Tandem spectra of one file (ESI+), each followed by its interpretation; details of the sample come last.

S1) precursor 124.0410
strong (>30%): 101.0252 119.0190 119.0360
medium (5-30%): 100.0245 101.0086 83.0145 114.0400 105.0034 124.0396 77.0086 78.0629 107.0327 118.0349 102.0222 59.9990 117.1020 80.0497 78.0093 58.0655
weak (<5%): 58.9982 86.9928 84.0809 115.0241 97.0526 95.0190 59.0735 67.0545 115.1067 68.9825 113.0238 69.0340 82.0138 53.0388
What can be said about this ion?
Small ions: 80.0497 C5H6N+, 58.0655 C3H8N+. Retention time: 0.3 min.

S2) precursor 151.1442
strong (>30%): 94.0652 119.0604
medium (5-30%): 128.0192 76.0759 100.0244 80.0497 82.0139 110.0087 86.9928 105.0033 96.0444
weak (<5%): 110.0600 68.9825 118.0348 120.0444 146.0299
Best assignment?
Ion formula C6H19N2O2+; adduct and structure open. A better scan would help confirm this. Retention time: 0.3 min.

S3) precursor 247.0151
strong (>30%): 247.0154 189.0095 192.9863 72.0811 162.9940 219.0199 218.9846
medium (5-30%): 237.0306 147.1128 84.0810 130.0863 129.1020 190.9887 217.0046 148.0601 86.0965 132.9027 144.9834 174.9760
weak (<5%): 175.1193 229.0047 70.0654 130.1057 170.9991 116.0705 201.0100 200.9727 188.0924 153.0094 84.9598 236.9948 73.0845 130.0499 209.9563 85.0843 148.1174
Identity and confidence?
Reads as calcium adduct ion (CaC10H9NO4+). Confidence 0.58. Retention time: 0.3 min.

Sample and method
Source given for the study: environmental samples
Acquired on: Q Exactive
Method: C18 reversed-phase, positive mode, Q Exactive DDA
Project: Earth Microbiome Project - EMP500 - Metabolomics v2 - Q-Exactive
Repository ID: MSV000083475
